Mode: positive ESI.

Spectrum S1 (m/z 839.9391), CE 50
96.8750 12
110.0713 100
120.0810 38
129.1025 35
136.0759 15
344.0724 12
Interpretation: Small ions: 136.0759 C8H10NO+, 129.1025 C6H13N2O+, 120.0810 C8H10N+, 110.0713 C5H8N3+. Commonly read as 136.0759 (tyrosine immonium), 120.0810 (phenylalanine immonium), 110.0713 (histidine immonium), though other structures fit. The spectrum may be mixed. It comes off at 16.8 min.

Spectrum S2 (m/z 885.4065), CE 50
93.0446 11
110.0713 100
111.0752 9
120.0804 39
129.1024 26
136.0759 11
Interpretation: Small ions: 136.0759 C8H10NO+, 129.1024 C6H13N2O+, 120.0804 C8H10N+, 110.0713 C5H8N3+, 93.0446 C5H5N2+. Commonly read as 120.0804 (phenylalanine immonium), 110.0713 (histidine immonium), though other structures fit. It comes off at 16.8 min.

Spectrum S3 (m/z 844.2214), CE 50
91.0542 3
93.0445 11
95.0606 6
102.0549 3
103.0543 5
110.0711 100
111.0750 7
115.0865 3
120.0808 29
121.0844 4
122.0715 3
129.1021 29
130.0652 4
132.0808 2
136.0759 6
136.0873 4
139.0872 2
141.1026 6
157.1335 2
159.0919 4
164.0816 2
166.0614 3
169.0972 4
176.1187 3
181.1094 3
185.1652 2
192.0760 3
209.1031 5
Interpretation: Small ions: 136.0759 C8H10NO+, 129.1021 C6H13N2O+, 120.0808 C8H10N+, 110.0711 C5H8N3+, 103.0543 C8H7+, 95.0606 C5H7N2+, 93.0445 C5H5N2+. Commonly read as 120.0808 (phenylalanine immonium), 110.0711 (histidine immonium), though other structures fit. The spectrum may be mixed. It comes off at 16.8 min.

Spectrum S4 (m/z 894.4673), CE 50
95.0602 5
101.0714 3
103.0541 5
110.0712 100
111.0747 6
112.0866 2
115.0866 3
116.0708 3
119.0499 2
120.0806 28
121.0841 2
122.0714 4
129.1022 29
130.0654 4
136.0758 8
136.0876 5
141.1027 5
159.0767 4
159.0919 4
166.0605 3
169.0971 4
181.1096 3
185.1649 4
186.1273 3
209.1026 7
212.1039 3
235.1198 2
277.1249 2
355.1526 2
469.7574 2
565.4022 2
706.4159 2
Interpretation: Small ions: 136.0758 C8H10NO+, 129.1022 C6H13N2O+, 120.0806 C8H10N+, 110.0712 C5H8N3+, 103.0541 C8H7+, 95.0602 C5H7N2+. Commonly read as 120.0806 (phenylalanine immonium), 110.0712 (histidine immonium), though other structures fit. The spectrum may be mixed. It comes off at 16.9 min.

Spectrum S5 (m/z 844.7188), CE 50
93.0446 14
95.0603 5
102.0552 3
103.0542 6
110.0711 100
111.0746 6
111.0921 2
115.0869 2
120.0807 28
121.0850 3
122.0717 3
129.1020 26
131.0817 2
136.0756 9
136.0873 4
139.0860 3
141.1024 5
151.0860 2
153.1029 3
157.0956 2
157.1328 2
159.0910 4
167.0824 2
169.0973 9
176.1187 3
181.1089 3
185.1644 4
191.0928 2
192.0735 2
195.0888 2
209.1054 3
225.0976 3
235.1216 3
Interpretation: Small ions: 169.0973 C8H13N2O2+, 141.1024 C7H13N2O+, 136.0756 C8H10NO+, 129.1020 C6H13N2O+, 120.0807 C8H10N+, 110.0711 C5H8N3+, 103.0542 C8H7+, 93.0446 C5H5N2+. Commonly read as 120.0807 (phenylalanine immonium), 110.0711 (histidine immonium), though other structures fit. The spectrum may be mixed. It comes off at 16.9 min.

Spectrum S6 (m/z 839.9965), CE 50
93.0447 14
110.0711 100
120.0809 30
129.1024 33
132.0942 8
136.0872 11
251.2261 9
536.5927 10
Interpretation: Small ions: 136.0872 C7H10N3+, 129.1024 C6H13N2O+, 120.0809 C8H10N+, 110.0711 C5H8N3+, 93.0447 C5H5N2+. Commonly read as 120.0809 (phenylalanine immonium), 110.0711 (histidine immonium), though other structures fit. The spectrum may be mixed. It comes off at 16.9 min.

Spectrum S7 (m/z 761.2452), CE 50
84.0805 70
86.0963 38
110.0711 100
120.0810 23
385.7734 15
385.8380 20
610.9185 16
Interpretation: Small ions: 120.0810 C8H10N+, 110.0711 C5H8N3+, 86.0963 C5H12N+, 84.0805 C5H10N+. Commonly read as 120.0810 (phenylalanine immonium), 110.0711 (histidine immonium), 86.0963 (leucine or isoleucine immonium), though other structures fit. It comes off at 16.9 min.

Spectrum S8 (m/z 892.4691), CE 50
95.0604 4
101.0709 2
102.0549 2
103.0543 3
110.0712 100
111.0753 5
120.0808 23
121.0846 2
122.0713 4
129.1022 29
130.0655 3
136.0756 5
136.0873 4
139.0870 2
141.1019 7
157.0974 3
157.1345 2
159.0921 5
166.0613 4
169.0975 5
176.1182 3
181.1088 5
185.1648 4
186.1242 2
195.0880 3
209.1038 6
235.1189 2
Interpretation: Small ions: 141.1019 C7H13N2O+, 136.0756 C8H10NO+, 129.1022 C6H13N2O+, 120.0808 C8H10N+, 110.0712 C5H8N3+. Commonly read as 120.0808 (phenylalanine immonium), 110.0712 (histidine immonium), though other structures fit. The spectrum may be mixed. It comes off at 16.9 min.

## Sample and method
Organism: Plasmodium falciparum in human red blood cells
Mass spectrometer: Thermo Orbitrap Exploris 240
Material: red blood cells
Health: infected
Time: 12 h
Strain: PfD7-GFP
Dose: 41 µM
Run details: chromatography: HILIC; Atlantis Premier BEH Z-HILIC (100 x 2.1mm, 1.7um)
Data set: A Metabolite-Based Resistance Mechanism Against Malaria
